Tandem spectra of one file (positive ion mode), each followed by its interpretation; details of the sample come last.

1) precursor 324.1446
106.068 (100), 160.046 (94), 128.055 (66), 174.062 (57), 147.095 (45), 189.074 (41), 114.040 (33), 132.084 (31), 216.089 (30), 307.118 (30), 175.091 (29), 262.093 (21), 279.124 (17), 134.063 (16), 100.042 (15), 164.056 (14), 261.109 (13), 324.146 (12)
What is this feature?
Mass differences fit NH3 to 307.118, CH3NO to 279.124. Eluted at 133 s.

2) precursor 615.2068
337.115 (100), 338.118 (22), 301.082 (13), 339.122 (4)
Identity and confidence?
Ranked ion formulas (unconfirmed): C29H36NaO13+ (100% of fragment height). Eluted at 161 s.

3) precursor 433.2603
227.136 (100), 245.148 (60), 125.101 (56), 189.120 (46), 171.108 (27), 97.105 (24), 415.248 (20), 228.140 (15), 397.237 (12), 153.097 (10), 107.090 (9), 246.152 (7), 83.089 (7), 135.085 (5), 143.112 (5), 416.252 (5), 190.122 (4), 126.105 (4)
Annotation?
Mass differences fit H2O to 415.248, 2 H2O to 397.237. Eluted at 293 s.

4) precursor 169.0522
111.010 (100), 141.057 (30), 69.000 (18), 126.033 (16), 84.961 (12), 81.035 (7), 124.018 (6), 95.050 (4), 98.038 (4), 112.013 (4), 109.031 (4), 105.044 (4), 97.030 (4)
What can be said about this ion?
Mass differences fit CO to 141.057. Fragments with one fitting formula: 81.035 C5H5O+. Eluted at 99 s.

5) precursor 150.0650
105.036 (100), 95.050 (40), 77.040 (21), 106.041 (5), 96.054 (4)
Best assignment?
Likely formula C7H7N3O ([M+H]+, ion C7H8N3O+). Some main peaks are unassigned, so the spectrum may be mixed. Eluted at 63 s.

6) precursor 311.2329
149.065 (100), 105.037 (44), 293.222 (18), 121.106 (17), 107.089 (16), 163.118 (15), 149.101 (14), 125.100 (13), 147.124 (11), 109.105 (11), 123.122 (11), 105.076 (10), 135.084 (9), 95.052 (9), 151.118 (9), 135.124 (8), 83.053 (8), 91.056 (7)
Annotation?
Mass differences fit H2O to 293.222. Fragments with one fitting formula: 147.124 C5H15N4O+. Eluted at 296 s.

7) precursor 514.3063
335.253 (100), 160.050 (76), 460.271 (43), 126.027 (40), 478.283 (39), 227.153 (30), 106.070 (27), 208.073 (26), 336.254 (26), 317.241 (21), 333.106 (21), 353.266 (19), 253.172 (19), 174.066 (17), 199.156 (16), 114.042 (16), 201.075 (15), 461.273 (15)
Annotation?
Mass differences fit 2 H2O to 478.283. Eluted at 261 s.

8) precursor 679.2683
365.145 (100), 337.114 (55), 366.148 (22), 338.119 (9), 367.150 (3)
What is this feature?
Ranked ion formulas (unconfirmed): C27H43N4O16+ (100% of fragment height). Eluted at 146 s.

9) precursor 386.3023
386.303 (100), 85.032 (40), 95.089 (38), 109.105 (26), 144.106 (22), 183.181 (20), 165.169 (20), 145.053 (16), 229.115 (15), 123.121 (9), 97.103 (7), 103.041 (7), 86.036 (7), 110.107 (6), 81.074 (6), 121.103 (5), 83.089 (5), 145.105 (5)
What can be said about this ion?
No confident match or formula. Eluted at 323 s.

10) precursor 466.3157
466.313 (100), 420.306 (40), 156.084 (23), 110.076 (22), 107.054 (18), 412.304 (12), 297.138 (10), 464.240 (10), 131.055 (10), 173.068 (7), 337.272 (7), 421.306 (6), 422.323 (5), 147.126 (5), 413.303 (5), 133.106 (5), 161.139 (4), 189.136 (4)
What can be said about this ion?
Mass differences fit C5H7NO3 to 337.272. Tentative composition C26H44NO6+. A better scan would help confirm this. Eluted at 252 s.

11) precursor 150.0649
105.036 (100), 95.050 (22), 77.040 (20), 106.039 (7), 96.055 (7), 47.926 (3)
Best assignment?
Unassigned. Eluted at 80 s.

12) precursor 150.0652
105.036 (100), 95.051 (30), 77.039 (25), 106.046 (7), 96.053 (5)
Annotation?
Likely formula C7H7N3O ([M+H]+, ion C7H8N3O+). Some main peaks are unassigned, so the spectrum may be mixed. Eluted at 78 s.

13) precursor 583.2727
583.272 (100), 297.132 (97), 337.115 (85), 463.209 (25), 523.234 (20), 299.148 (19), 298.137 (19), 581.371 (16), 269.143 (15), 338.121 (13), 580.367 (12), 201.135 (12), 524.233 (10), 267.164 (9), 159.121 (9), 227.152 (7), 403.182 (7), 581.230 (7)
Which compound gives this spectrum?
Tentative composition C27H44NaO12+. Another ion of the same compound would help confirm this. (p = 0.56). Eluted at 319 s.

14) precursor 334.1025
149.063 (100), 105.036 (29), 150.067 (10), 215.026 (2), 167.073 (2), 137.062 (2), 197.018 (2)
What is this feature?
Ranked ion formulas (unconfirmed): C16H17FN3O2S+ (95% of fragment height); C19H16N3OS+ (95% of fragment height). Eluted at 121 s.

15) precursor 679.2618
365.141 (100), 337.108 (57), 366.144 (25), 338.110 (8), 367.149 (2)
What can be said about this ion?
Ranked ion formulas (unconfirmed): C33H43O15+ (100% of fragment height). Eluted at 83 s.

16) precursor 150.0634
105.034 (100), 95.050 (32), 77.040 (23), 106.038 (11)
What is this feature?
Composition C9H9O2+; not identified further. The selected precursor is its M+1 isotope peak. (p = 0.97). Eluted at 38 s.

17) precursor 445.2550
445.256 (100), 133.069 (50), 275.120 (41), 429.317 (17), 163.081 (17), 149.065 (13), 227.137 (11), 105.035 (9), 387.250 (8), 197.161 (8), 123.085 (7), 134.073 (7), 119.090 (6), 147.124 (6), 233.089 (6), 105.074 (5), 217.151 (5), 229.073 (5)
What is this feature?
Fragments with one fitting formula: 147.124 C5H15N4O+. Eluted at 306 s.

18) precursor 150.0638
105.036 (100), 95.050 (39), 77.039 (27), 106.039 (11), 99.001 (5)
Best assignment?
Unknown. Eluted at 47 s.

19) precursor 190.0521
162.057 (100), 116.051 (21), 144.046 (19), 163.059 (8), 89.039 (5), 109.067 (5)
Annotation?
Mass differences fit CO to 162.057, CH2O2 to 144.046, C2H2O3 to 116.051. Tentative composition C7H12NO3S+. This spectrum alone may not be enough to confirm it. Eluted at 78 s.

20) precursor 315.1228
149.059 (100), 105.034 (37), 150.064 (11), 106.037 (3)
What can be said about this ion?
[M+H]+ of C18H18O5; best candidate, uncertain: Diethylene glycol dibenzoate, O=C(OCCOCCOC(=O)c1ccccc1)c1ccccc1. (p = 0.56). Eluted at 1 s.
Ranked candidates for C18H18O5 [M+H]+: Diethylene glycol dibenzoate, O=C(OCCOCCOC(=O)c1ccccc1)c1ccccc1 (56%); something else (44%)

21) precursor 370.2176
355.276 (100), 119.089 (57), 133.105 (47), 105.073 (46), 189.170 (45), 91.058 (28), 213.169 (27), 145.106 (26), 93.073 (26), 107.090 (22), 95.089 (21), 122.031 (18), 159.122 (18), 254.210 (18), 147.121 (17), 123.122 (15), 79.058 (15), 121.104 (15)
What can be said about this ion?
Unassigned. Eluted at 312 s.

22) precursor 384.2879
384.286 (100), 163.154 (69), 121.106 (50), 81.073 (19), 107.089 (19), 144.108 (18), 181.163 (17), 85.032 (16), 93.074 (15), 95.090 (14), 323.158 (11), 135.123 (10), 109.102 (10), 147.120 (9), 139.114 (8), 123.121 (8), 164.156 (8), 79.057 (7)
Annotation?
Fragments with one fitting formula: 163.154 C6H19N4O+, 109.102 C8H13+. Eluted at 312 s.

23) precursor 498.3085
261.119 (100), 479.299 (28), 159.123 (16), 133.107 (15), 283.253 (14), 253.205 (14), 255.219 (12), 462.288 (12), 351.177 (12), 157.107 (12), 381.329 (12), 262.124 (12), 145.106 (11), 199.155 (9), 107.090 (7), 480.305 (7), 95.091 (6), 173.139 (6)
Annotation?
Mass differences fit 2 H2O to 462.288. Fragments with one fitting formula: 173.139 C7H17N4O+, 159.123 C6H15N4O+. Eluted at 269 s.

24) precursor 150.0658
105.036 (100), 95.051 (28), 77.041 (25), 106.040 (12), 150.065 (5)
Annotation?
Likely formula C7H7N3O ([M+H]+, ion C7H8N3O+). Some main peaks are unassigned, so the spectrum may be mixed. Eluted at 110 s.

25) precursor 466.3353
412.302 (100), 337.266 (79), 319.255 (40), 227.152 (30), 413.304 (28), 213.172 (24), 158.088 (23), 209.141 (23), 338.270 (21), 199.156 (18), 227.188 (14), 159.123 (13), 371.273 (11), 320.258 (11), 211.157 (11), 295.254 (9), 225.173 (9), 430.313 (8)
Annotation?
Mass differences fit 3 H2O to 412.302. Eluted at 287 s.

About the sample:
Organism: Homo sapiens
Mass spectrometer: maXis
Study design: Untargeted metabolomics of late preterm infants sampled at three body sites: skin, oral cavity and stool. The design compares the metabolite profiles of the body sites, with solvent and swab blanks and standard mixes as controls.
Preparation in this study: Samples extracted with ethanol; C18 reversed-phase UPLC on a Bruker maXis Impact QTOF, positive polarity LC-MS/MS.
Material: feces
Clinical group: healthy late preterm infant
Method: C18 RP-UPLC maXis Impact positive mode
MassIVE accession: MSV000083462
